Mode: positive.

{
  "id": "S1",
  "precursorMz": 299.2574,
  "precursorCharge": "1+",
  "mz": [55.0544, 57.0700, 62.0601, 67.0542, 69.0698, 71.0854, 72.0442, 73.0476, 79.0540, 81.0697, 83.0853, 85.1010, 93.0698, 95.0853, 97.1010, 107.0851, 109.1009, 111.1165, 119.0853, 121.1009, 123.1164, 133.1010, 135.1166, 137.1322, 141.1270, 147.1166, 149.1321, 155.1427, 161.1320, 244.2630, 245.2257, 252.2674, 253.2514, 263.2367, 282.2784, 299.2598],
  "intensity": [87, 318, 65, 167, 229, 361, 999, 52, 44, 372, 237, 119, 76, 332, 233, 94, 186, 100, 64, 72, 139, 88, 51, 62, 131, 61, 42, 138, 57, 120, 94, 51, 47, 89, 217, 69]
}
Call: Likely formula C18H34O3 ([M+H]+, ion C18H35O3+). (p = 0.74). Elutes at 371 s.
Annotated peaks: 55.0544 C4H7+; 57.0700 C4H9+; 67.0542 C5H7+; 69.0698 C5H9+; 71.0854 C5H11+; 79.0540 C6H7+; 81.0697 C6H9+; 83.0853 C6H11+; 85.1010 C6H13+; 93.0698 C7H9+; 95.0853 C7H11+; 97.1010 C7H13+; 107.0851 C8H11+ loss of C10H24O3; 109.1009 C8H13+ loss of C10H22O3; 111.1165 C8H15+ loss of C10H20O3; 119.0853 C9H11+ loss of C9H24O3; 121.1009 C9H13+ loss of C9H22O3; 123.1164 C9H15+ loss of C9H20O3; 133.1010 C10H13+ loss of C8H22O3; 135.1166 C10H15+ loss of C8H20O3; 137.1322 C10H17+ loss of C8H18O3; 141.1270 C9H17O+ loss of C9H18O2; 147.1166 C11H15+ loss of C7H20O3; 149.1321 C11H17+ loss of C7H18O3; 155.1427 C10H19O+ loss of C8H16O2; 161.1320 C12H17+ loss of C6H18O3; 245.2257 C18H29+ loss of 3 H2O; 253.2514 C17H33O+ loss of CH2O2; 263.2367 C18H31O+ loss of 2 H2O; 299.2598 C18H35O3+ precursor
Chance of each structure for C18H34O3 [M+H]+: FA 18:1+1O, CCCCCCCCC1OC1CCCCCCCC(=O)O 8%; not listed 92%

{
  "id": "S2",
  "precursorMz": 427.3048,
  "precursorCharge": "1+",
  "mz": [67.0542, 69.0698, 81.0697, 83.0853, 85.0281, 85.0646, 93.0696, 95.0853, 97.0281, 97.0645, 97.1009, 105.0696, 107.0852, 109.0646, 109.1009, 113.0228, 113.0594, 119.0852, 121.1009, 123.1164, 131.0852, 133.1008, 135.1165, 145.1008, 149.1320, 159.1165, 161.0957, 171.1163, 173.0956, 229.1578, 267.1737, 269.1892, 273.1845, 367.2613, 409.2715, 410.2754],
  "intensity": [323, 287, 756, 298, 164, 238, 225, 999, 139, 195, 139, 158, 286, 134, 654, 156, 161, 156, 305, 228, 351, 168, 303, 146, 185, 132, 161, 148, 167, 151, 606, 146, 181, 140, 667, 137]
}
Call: Likely formula C24H42O6 ([M+H]+, ion C24H43O6+). This scan alone may not settle the call. (p = 0.75). Elutes at 372 s.
Annotated peaks: 67.0542 C5H7+; 69.0698 C5H9+; 81.0697 C6H9+; 83.0853 C6H11+; 85.0281 C4H5O2+; 85.0646 C5H9O+; 93.0696 C7H9+; 95.0853 C7H11+; 97.0281 C5H5O2+; 97.0645 C6H9O+; 97.1009 C7H13+; 105.0696 C8H9+; 107.0852 C8H11+; 109.0646 C7H9O+; 109.1009 C8H13+; 113.0228 C5H5O3+; 113.0594 C6H9O2+; 119.0852 C9H11+; 121.1009 C9H13+; 123.1164 C9H15+; 131.0852 C10H11+; 133.1008 C10H13+; 135.1165 C10H15+; 145.1008 C11H13+; 149.1320 C11H17+; 159.1165 C12H15+; 161.0957 C11H13O+; 171.1163 C13H15+; 173.0956 C12H13O+; 229.1578 C16H21O+ loss of C8H22O5

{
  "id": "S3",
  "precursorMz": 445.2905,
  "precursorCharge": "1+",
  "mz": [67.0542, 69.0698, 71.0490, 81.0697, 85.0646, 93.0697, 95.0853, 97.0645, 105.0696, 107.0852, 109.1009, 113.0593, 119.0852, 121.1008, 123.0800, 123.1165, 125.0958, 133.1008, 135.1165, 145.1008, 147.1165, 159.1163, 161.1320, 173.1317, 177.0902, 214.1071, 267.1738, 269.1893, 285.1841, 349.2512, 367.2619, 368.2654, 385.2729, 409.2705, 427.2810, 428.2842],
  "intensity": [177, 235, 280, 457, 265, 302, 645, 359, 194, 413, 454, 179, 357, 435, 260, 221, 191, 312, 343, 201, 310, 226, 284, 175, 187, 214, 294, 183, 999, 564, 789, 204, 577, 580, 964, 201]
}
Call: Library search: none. Tentative formulas, best first: C25H42NaO5+ 0.51. If right, neutral C25H42O5, [M+Na]+. If C25H42NaO5+: assigned ions: 427.2810 C25H40NaO4+, 385.2729 C25H37O3+, 367.2619 C25H35O2+, 349.2512 C25H33O+, 177.0902 C11H13O2+, 173.1317 C13H17+, 161.1320 C12H17+, 159.1163 C12H15+, 147.1165 C11H15+, 145.1008 C11H13+, 135.1165 C10H15+, 133.1008 C10H13+, 125.0958 C8H13O+, 123.1165 C9H15+, 123.0800 C8H11O+, 121.1008 C9H13+, 119.0852 C9H11+, 113.0593 C6H9O2+, 109.1009 C8H13+, 107.0852 C8H11+, 105.0696 C8H9+, 97.0645 C6H9O+, 95.0853 C7H11+, 93.0697 C7H9+, 85.0646 C5H9O+, 81.0697 C6H9+, 71.0490 C4H7O+, 69.0698 C5H9+, 67.0542 C5H7+. Precursor loses H2O to 427.2810, 2 H2O to 409.2705. Elutes at 373 s.

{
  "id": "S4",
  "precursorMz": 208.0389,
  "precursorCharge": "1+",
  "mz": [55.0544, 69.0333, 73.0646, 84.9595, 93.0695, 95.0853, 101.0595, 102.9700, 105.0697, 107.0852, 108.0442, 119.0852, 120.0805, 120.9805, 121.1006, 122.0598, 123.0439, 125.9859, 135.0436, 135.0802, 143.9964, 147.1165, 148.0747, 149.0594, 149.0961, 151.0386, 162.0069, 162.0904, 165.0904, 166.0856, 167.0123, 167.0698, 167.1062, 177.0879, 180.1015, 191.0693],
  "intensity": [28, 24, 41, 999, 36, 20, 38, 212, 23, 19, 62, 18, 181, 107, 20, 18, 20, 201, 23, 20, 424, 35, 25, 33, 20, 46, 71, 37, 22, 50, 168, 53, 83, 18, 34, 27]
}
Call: Likely calcium adduct ion: CaC7H10N3O2+. (p = 0.63). Elutes at 374 s.

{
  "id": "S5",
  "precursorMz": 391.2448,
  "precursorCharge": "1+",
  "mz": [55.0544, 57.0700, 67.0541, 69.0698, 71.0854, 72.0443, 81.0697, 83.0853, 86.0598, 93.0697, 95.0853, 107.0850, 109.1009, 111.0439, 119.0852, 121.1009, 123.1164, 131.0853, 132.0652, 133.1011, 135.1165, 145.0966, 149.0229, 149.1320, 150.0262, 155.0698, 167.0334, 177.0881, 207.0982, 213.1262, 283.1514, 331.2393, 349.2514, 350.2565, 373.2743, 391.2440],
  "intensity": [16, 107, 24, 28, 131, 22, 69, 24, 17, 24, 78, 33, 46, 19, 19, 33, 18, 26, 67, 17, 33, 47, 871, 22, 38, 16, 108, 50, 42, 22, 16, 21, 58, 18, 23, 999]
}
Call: Tentative composition C21H36NaO5+. This scan alone may not settle the call. (p = 0.81). Elutes at 374 s.
Annotated peaks: 57.0700 C4H9+; 71.0854 C5H11+; 81.0697 C6H9+; 95.0853 C7H11+; 109.1009 C8H13+; 149.0229 C8H5O3+; 167.0334 C8H7O4+; 177.0881 C9H14NaO2+; 207.0982 C10H16NaO3+ loss of C11H20O2; 391.2440 C21H36NaO5+ precursor

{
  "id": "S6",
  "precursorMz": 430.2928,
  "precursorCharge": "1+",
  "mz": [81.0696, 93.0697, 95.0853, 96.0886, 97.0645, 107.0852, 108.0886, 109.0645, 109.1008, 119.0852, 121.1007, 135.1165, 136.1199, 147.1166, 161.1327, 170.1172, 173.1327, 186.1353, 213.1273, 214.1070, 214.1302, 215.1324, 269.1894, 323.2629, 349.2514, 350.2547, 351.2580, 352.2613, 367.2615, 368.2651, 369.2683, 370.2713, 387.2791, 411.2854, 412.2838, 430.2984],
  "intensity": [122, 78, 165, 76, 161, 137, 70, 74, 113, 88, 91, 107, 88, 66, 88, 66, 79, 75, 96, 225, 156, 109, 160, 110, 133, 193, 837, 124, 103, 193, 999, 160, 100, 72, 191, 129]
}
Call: Tentative composition C26H40NO4+. This scan alone may not settle the call. Elutes at 375 s.

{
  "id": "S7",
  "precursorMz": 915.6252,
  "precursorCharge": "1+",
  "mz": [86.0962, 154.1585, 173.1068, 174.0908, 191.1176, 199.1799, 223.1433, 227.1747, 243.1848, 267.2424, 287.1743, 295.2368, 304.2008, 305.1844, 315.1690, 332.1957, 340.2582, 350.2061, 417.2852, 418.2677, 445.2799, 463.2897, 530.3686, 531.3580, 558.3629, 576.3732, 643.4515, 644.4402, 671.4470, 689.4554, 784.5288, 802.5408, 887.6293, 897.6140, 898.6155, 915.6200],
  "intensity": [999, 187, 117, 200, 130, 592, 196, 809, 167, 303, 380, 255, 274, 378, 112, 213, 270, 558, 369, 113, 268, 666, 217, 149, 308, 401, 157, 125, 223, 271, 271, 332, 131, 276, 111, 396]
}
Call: Tentative composition C48H83N8O9+. This scan alone may not settle the call. (p = 0.73). Elutes at 375 s.
Annotated peaks: 86.0962 C5H12N+; 154.1585 C10H20N+; 173.1068 C11H13N2+; 174.0908 C11H12NO+; 191.1176 C11H15N2O+; 199.1799 C11H23N2O+; 223.1433 C12H19N2O2+; 227.1747 C12H23N2O2+; 243.1848 C16H23N2+; 267.2424 C16H31N2O+; 287.1743 C17H23N2O2+; 295.2368 C17H31N2O2+; 304.2008 C17H26N3O2+; 305.1844 C17H25N2O3+; 315.1690 C18H23N2O3+; 332.1957 C18H26N3O3+; 340.2582 C18H34N3O3+; 350.2061 C18H28N3O4+; 417.2852 C23H37N4O3+; 576.3732 C30H50N5O6+; 644.4402 C42H60O5+•; 671.4470 C36H59N6O6+; 784.5288 C42H70N7O7+ loss of C6H13NO2; 802.5408 C42H72N7O8+ loss of C6H11NO; 887.6293 C47H83N8O8+ loss of CO; 897.6140 C48H81N8O8+ loss of H2O; 915.6200 C48H83N8O9+ precursor

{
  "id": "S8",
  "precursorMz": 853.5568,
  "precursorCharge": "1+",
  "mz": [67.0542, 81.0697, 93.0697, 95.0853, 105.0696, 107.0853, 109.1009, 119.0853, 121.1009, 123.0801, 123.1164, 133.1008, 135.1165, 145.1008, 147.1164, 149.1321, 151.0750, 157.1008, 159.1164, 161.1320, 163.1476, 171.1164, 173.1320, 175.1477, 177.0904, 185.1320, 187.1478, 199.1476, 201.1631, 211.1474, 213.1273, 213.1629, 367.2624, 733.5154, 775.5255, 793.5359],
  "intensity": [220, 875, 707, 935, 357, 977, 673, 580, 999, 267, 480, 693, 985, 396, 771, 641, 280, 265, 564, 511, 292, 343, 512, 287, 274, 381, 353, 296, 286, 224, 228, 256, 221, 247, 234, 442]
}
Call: Tentative composition C54H77O8+. Another ion of the same compound would help confirm this. (p = 0.71). Elutes at 376 s.
Annotated peaks: 67.0542 C5H7+; 81.0697 C6H9+; 93.0697 C7H9+; 95.0853 C7H11+; 105.0696 C8H9+; 107.0853 C8H11+; 109.1009 C8H13+; 119.0853 C9H11+; 121.1009 C9H13+; 123.0801 C8H11O+; 123.1164 C9H15+; 133.1008 C10H13+; 135.1165 C10H15+; 145.1008 C11H13+; 147.1164 C11H15+; 149.1321 C11H17+; 151.0750 C9H11O2+; 157.1008 C12H13+; 159.1164 C12H15+; 161.1320 C12H17+; 163.1476 C12H19+; 171.1164 C13H15+; 173.1320 C13H17+; 175.1477 C13H19+; 177.0904 C11H13O2+; 185.1320 C14H17+; 187.1478 C14H19+; 199.1476 C15H19+; 201.1631 C15H21+; 211.1474 C16H19+; 213.1273 C15H17O+; 213.1629 C16H21+; 367.2624 C25H35O2+; 733.5154 C50H69O4+ loss of C4H8O4; 775.5255 C52H71O5+ loss of C2H6O3; 793.5359 C52H73O6+ loss of C2H4O2

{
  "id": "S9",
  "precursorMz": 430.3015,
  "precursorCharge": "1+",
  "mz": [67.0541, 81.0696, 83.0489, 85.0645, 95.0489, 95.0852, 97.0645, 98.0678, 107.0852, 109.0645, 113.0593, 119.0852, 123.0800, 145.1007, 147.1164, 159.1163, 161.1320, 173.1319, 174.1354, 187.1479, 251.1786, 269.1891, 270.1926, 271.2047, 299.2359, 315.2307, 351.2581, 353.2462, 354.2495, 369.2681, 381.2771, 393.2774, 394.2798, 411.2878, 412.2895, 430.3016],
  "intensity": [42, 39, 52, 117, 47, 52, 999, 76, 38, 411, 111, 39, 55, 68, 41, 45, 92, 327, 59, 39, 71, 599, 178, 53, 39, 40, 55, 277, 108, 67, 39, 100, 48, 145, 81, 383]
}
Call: Tentative composition C27H41O4+. The selected precursor is its M+1 isotope peak. (p = 0.75). Elutes at 377 s.

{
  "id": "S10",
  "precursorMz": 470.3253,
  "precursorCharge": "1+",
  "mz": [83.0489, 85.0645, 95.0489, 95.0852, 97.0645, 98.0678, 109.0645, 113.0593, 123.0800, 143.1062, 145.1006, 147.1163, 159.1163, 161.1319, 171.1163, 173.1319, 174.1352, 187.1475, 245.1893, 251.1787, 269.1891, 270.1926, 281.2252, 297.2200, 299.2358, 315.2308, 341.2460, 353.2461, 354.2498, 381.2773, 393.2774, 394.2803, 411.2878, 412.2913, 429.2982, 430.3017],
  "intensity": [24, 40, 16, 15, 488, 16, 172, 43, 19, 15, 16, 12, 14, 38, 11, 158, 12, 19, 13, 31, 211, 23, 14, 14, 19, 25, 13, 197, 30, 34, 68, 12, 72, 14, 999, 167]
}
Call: Tentative composition C29H44NO4+. Another ion of the same compound would help confirm this. (p = 0.65). Elutes at 378 s.
Annotated peaks: 97.0645 C6H9O+; 109.0645 C7H9O+; 113.0593 C6H9O2+; 173.1319 C13H17+; 269.1891 C19H25O+; 353.2461 C24H33O2+ loss of C5H11NO2; 393.2774 C27H37O2+ loss of C2H7NO2; 411.2878 C27H39O3+ loss of C2H5NO; 429.2982 C27H41O4+ loss of C2H3N

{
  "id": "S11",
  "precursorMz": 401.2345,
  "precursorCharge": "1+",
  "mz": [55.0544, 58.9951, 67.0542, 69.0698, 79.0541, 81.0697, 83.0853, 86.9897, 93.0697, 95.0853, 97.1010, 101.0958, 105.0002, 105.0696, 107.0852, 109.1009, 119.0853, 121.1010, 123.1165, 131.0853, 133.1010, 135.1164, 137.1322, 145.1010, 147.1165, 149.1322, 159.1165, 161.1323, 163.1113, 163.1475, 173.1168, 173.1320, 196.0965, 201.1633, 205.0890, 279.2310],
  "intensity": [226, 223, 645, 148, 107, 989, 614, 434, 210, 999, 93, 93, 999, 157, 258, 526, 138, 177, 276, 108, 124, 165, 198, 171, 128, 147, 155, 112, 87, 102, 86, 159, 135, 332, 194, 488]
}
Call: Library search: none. Tentative formulas, best first: C21H37O5S+ 0.87. If right, neutral C21H36O5S, [M+H]+. If C21H37O5S+: peaks explained: 279.2310 C18H31O2+, 205.0890 C9H17O3S+, 201.1633 C15H21+, 173.1320 C13H17+, 173.1168 C9H17O3+, 163.1475 C12H19+, 163.1113 C11H15O+, 161.1323 C12H17+, 159.1165 C12H15+, 149.1322 C11H17+, 147.1165 C11H15+, 145.1010 C11H13+, 137.1322 C10H17+, 135.1164 C10H15+, 133.1010 C10H13+, 131.0853 C10H11+, 123.1165 C9H15+, 121.1010 C9H13+, 119.0853 C9H11+, 109.1009 C8H13+, 107.0852 C8H11+, 105.0696 C8H9+, 105.0002 C3H5O2S+, 101.0958 C6H13O+, 97.1010 C7H13+, 95.0853 C7H11+, 93.0697 C7H9+, 86.9897 C3H3OS+, 83.0853 C6H11+, 81.0697 C6H9+, 79.0541 C6H7+, 69.0698 C5H9+, 67.0542 C5H7+, 58.9951 C2H3S+, 55.0544 C4H7+. Elutes at 379 s.

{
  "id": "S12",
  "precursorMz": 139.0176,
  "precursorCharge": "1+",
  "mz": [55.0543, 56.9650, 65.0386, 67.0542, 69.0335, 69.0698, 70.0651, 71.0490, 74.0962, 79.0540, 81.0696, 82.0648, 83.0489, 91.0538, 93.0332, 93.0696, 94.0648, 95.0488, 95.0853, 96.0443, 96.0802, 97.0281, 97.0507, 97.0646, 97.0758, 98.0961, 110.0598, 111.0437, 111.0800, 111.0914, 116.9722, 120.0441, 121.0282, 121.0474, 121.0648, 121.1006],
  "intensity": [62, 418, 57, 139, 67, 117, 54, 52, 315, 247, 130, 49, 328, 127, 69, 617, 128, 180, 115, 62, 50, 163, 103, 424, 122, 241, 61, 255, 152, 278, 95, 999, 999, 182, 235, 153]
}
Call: Likely calcium adduct ion: CaC4H7N2O+. This scan alone may not settle the call. (p = 0.77). Elutes at 380 s.

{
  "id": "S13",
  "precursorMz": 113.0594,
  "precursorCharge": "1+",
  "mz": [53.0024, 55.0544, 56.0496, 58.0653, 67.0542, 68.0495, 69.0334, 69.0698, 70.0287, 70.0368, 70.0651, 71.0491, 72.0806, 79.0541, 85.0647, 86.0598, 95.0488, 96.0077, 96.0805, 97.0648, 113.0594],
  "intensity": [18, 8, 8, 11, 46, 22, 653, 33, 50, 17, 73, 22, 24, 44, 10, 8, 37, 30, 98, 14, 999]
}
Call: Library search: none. Formula: undetermined. Low-mass fragments fit 95.0488 C6H7O+, 79.0541 C6H7+, 70.0287 C3H4NO+, 69.0698 C5H9+, 69.0334 C4H5O+, 67.0542 C5H7+. Elutes at 382 s.

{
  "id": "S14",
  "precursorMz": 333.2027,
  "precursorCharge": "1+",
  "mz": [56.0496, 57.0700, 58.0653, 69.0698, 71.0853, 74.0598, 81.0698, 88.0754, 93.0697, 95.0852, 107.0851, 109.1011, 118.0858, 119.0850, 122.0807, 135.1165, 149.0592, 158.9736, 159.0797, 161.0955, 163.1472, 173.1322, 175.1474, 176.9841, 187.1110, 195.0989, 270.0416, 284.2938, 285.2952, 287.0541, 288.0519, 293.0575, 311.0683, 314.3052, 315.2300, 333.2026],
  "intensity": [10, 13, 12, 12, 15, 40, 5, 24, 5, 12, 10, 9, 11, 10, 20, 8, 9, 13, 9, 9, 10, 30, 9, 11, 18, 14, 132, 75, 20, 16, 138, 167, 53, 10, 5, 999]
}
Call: Tentative composition C18H30NaO4+. This scan alone may not settle the call. Elutes at 383 s.

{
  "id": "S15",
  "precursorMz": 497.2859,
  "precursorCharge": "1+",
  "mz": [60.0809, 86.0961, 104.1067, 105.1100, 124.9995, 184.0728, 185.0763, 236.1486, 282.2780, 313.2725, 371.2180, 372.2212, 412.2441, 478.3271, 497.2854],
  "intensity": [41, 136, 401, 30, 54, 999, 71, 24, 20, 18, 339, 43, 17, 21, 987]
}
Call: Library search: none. Formula: undetermined. Low-mass fragments fit 104.1067 C5H14NO+, 86.0961 C5H12N+. Possible markers: 104.1067 (choline). Elutes at 385 s.

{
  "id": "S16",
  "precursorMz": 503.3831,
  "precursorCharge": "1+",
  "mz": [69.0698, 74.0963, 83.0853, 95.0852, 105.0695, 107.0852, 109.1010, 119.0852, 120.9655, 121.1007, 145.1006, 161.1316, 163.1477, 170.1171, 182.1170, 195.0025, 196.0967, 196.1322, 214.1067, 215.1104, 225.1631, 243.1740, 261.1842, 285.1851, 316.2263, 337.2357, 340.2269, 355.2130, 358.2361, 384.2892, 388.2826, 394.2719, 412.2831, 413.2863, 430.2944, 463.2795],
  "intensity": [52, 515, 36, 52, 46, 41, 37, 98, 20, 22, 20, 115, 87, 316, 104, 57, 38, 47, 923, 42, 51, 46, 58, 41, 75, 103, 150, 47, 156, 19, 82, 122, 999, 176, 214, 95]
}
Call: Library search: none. Tentative formulas, best first: C30H51N2O4+ 0.25. Low-mass fragments fit 170.1171 C9H16NO2+, 163.1477 C12H19+, 161.1316 C12H17+, 119.0852 C9H11+, 95.0852 C7H11+, 74.0963 C4H12N+, 69.0698 C5H9+. Elutes at 386 s.

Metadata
Organism: Alternaria
Mass spectrometer: Q Exactive
Material: fungal culture extract
Time: 3 weeks
Method: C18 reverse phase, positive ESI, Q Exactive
Extract: ethyl acetate
Title: Chemical and Genetic Fungal Diversity
